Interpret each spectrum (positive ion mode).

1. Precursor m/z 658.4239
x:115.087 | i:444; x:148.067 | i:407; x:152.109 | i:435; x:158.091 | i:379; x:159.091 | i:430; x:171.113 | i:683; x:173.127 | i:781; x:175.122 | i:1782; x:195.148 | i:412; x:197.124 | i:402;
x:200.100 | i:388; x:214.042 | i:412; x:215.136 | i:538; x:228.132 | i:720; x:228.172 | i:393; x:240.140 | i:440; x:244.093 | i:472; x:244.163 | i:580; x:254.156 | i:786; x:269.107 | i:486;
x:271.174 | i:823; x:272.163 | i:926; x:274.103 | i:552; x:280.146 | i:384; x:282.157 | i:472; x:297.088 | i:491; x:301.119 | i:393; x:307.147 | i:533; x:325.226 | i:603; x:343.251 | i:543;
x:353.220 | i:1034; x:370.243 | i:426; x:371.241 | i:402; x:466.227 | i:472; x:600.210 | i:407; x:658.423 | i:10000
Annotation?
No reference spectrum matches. No formula scored well. By mass alone: 152.109 C9H14NO+, 115.087 C5H11N2O+. RT 3.2 min.

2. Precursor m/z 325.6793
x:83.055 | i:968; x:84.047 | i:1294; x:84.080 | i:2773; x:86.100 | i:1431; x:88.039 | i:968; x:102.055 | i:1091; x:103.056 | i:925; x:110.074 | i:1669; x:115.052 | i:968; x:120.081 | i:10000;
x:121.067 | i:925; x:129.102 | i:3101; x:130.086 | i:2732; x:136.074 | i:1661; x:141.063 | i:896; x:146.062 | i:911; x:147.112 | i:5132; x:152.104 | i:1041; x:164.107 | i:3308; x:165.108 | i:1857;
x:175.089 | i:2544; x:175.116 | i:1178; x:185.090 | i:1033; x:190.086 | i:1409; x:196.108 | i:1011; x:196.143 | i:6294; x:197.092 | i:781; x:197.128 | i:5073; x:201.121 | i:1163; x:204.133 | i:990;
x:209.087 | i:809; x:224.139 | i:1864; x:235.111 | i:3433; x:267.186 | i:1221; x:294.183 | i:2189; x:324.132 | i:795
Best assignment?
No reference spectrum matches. No formula scored well. By mass alone: 120.081 C8H10N+, 102.055 C4H8NO2+, 88.039 C3H6NO2+, 84.080 C5H10N+. RT 3.3 min.

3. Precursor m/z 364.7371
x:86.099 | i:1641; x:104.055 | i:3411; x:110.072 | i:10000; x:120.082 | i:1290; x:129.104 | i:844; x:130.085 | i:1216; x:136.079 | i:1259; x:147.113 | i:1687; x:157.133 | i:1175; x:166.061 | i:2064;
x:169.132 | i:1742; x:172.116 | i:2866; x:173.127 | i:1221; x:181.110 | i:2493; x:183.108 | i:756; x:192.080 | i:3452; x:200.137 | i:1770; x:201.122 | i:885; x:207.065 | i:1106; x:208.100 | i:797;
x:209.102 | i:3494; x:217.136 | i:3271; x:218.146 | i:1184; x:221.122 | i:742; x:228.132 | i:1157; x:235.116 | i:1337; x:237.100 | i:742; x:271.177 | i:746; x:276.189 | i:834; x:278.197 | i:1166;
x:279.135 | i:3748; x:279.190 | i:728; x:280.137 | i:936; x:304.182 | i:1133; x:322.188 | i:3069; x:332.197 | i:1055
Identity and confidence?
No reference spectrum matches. No formula scored well. By mass alone: 129.104 C6H13N2O+. RT 3.3 min.

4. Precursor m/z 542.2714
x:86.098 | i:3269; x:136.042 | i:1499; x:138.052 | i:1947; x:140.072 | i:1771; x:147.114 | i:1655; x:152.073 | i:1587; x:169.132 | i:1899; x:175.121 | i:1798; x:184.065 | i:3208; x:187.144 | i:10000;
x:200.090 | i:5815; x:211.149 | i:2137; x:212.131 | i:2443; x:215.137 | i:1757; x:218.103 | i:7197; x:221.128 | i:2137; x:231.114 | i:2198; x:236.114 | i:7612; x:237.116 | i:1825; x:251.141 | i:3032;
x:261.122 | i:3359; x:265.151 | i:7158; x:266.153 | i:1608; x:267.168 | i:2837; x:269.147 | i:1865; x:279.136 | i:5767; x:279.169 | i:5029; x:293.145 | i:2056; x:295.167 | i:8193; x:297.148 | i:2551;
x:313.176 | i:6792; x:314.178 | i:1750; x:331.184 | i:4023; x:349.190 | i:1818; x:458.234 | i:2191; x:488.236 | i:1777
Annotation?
Likely formula C25H39N3O10 ([M+H]+, ion C25H40N3O10+). This scan alone may not settle the call. (p = 0.82). RT 3.4 min.
Peak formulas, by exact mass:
- 488.236: C25H34N3O7+
- 458.234: C22H36NO9+
- 349.190: C22H25N2O2+
- 331.184: C15H27N2O6+
- 313.176: C15H25N2O5+
- 297.148: C19H21O3+
- 279.169: C15H23N2O3+
- 269.147: C13H21N2O4+
- 261.122: C14H17N2O3+
- 236.114: C9H18NO6+
- 231.114: C13H15N2O2+
- 221.128: C12H17N2O2+
- 218.103: C9H16NO5+
- 215.137: C10H19N2O3+
- 211.149: C16H19+
- 200.090: C9H14NO4+
- 187.144: C9H19N2O2+
- 147.114: C6H15N2O2+
- 140.072: C7H10NO2+
- 86.098: C5H12N+
Candidates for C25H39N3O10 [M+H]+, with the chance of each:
- CC(C)CC(NC(=O)C(NCC(=O)C(O)C(O)C(O)CO)C(C)O)C(=O)NC(Cc1ccccc1)C(=O)O (in silico) (15%)
- not listed (85%)

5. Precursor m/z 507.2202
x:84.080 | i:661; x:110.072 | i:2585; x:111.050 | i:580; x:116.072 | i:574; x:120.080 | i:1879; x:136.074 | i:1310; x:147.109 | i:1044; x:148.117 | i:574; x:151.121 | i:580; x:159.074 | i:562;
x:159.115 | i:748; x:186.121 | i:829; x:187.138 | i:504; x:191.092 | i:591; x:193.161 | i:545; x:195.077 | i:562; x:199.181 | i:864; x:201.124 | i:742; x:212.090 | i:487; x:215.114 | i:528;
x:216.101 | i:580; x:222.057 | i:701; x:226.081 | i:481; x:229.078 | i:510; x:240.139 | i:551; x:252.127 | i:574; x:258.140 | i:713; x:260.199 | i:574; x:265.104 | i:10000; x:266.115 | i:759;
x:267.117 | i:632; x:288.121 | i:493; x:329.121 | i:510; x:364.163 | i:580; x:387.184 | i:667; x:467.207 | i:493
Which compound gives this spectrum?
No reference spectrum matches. No formula scored well. By mass alone: 116.072 C5H10NO2+, 84.080 C5H10N+. RT 3.4 min.

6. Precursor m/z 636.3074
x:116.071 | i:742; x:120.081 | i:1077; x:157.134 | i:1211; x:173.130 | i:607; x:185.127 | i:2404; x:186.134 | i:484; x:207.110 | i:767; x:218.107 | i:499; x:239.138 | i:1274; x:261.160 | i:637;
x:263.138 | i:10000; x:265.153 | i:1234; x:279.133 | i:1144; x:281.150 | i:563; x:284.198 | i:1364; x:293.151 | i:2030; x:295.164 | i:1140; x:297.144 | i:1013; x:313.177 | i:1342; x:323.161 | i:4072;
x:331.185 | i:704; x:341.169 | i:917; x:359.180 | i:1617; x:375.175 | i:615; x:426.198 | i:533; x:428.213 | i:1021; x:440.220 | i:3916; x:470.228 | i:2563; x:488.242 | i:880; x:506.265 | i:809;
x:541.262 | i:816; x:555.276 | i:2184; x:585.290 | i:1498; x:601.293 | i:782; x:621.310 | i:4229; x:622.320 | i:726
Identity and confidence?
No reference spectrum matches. No formula scored well. By mass alone: 120.081 C8H10N+, 116.071 C5H10NO2+. RT 3.6 min.

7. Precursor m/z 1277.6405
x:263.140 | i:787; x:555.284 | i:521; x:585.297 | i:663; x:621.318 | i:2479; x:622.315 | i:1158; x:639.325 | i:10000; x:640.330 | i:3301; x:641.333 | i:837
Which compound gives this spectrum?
Ion formula probably C60H93N8O22+. Another ion of the same compound would help confirm this. Some main peaks are unassigned, so the spectrum may be mixed. RT 3.6 min.

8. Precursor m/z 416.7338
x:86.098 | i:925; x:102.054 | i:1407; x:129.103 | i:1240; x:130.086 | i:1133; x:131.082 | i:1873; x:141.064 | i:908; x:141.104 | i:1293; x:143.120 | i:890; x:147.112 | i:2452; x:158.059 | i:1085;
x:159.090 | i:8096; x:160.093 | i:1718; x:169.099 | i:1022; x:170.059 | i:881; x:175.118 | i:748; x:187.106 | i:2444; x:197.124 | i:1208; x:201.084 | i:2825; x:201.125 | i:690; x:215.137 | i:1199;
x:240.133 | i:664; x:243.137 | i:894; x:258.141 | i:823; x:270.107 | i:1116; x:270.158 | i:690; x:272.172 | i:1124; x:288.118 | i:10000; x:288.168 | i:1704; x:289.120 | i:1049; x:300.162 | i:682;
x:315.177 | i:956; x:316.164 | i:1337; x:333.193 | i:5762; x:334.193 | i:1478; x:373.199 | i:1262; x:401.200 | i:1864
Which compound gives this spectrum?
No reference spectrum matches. No formula scored well. By mass alone: 102.054 C4H8NO2+, 86.098 C5H12N+. RT 3.6 min.

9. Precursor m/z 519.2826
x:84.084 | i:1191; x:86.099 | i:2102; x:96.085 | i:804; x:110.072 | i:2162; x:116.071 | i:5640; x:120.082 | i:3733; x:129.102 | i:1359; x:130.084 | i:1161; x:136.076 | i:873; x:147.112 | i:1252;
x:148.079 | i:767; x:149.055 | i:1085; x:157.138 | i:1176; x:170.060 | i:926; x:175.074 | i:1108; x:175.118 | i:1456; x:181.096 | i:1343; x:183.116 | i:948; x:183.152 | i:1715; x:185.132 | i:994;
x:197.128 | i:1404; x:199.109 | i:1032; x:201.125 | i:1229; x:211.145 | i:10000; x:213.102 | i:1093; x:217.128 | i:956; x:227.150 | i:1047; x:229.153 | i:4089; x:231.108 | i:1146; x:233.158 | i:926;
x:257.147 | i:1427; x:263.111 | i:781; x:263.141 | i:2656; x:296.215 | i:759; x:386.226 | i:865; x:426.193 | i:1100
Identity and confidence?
Likely formula C26H38N4O7 ([M+H]+, ion C26H39N4O7+). This scan alone may not settle the call. (p = 0.80). RT 3.7 min.
Peak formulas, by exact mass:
- 426.193: C24H28NO6+
- 263.111: C11H19O7+
- 231.108: C8H15N4O4+
- 229.153: C11H21N2O3+
- 227.150: C10H19N4O2+
- 217.128: C8H17N4O3+
- 213.102: C13H13N2O+
- 211.145: C11H19N2O2+
- 201.125: C9H17N2O3+
- 199.109: C9H15N2O3+
- 197.128: C10H17N2O2+
- 185.132: C14H17+
- 183.116: C14H15+
- 181.096: C9H13N2O2+
- 175.118: C6H15N4O2+
- 175.074: C11H11O2+
- 170.060: C11H8NO+
- 149.055: C4H9N2O4+
- 147.112: C6H15N2O2+
- 136.076: C8H10NO+
- 129.102: C6H13N2O+
- 120.082: C8H10N+
- 116.071: C5H10NO2+
- 110.072: C5H8N3+

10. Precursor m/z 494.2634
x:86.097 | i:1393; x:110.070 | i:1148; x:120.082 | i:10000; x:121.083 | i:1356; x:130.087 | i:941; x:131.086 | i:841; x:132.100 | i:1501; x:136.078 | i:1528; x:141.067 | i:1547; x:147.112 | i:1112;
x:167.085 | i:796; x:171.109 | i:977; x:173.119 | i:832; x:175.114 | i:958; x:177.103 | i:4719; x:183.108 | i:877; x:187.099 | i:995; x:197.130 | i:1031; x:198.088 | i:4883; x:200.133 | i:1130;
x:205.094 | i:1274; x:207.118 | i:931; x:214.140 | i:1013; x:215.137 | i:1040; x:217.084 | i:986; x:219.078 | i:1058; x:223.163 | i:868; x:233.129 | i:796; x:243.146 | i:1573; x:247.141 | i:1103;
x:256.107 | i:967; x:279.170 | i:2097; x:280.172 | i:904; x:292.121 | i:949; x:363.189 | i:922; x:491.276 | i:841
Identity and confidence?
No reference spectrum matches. No formula scored well. By mass alone: 147.112 C6H15N2O2+, 130.087 C6H12NO2+, 86.097 C5H12N+. RT 3.7 min.

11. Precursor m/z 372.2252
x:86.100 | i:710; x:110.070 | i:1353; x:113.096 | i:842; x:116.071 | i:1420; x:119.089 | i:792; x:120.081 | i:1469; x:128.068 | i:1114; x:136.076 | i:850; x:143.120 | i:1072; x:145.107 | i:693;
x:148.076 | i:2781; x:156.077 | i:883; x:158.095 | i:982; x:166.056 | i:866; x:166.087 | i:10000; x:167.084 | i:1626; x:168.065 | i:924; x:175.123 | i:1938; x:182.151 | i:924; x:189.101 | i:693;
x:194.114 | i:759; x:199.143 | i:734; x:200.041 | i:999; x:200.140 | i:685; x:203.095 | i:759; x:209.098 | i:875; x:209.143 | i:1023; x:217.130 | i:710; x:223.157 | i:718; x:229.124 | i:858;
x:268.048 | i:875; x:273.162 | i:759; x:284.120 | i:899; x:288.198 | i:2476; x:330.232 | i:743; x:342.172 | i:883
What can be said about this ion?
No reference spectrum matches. No formula scored well. By mass alone: 120.081 C8H10N+, 116.071 C5H10NO2+. RT 3.7 min.

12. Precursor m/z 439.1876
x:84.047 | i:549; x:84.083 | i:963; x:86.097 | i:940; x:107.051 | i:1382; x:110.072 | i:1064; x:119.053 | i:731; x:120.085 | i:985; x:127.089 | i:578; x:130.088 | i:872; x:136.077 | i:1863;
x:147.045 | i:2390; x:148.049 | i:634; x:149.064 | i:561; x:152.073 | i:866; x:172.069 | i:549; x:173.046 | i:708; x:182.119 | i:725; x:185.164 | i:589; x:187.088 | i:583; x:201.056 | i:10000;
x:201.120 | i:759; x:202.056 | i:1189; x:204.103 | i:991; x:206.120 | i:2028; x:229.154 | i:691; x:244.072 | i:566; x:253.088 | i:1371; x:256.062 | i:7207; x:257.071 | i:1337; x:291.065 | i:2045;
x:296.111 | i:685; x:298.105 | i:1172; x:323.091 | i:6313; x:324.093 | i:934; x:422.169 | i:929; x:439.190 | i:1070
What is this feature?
Likely formula C24H26N2O6 ([M+H]+, ion C24H27N2O6+). This scan alone may not settle the call. (p = 0.70). RT 3.7 min.
Peak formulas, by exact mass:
- 439.190: precursor
- 323.091: C19H15O5+
- 298.105: C17H16NO4+
- 296.111: C14H18NO6+
- 291.065: C18H11O4+
- 256.062: C14H10NO4+
- 253.088: C16H13O3+
- 206.120: C12H16NO2+
- 204.103: C12H14NO2+
- 201.056: C12H9O3+
- 187.088: C11H11N2O+
- 182.119: C10H16NO2+
- 173.046: C7H9O5+
- 147.045: C9H7O2+
- 136.077: C8H10NO+
- 86.097: C5H12N+

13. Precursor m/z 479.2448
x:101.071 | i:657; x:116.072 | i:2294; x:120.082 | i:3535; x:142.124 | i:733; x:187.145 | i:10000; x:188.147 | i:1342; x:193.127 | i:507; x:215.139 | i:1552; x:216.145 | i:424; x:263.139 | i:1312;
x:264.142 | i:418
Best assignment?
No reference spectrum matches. No formula scored well. By mass alone: 116.072 C5H10NO2+, 101.071 C4H9N2O+. RT 3.7 min.

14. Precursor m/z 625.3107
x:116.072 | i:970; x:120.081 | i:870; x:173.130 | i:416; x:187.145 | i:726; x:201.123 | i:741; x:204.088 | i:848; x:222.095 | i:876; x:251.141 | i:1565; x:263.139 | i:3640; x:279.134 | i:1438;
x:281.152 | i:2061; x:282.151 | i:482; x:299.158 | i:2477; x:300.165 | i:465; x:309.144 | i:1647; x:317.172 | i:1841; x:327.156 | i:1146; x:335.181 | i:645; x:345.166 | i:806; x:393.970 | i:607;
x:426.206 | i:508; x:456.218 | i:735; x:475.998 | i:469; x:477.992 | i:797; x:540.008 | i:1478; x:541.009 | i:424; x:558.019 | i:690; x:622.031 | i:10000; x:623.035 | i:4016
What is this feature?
Likely formula C29H44N4O11 ([M+H]+, ion C29H45N4O11+). (p = 0.74). RT 3.8 min.
Peak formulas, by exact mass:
- 426.206: C16H32N3O10+
- 345.166: C15H25N2O7+
- 309.144: C15H21N2O5+
- 300.165: C11H26NO8+
- 282.151: C18H20NO2+
- 279.134: C14H19N2O4+
- 263.139: C14H19N2O3+
- 204.088: C8H14NO5+
- 201.123: C9H17N2O3+
- 187.145: C9H19N2O2+
- 173.130: C8H17N2O2+
- 120.081: C8H10N+
- 116.072: C5H10NO2+

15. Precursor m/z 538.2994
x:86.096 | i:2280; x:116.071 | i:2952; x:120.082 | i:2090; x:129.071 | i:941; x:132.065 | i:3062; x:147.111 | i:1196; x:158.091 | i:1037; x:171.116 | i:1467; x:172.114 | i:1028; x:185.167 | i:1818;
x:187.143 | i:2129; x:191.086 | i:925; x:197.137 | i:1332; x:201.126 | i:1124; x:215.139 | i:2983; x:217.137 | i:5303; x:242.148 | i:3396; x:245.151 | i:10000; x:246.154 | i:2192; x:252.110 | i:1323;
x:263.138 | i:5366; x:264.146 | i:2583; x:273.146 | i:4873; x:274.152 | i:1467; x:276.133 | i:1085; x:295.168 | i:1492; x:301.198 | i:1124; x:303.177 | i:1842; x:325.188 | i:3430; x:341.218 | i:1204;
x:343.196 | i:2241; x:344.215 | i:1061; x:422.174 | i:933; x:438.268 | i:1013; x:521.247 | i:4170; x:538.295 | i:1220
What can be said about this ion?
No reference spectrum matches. No formula scored well. By mass alone: 147.111 C6H15N2O2+, 132.065 C5H10NO3+, 129.071 C10H9+, 116.071 C5H10NO2+, 86.096 C5H12N+. RT 3.8 min.

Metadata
Organism: Mus musculus
Acquired on: maXis
Preparation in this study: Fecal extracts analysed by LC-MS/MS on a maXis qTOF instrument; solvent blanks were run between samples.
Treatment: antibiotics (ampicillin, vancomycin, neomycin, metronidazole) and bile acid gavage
Time: before antibiotics
Material: feces
Method: maXis qTOF, LC-MS/MS
Dataset: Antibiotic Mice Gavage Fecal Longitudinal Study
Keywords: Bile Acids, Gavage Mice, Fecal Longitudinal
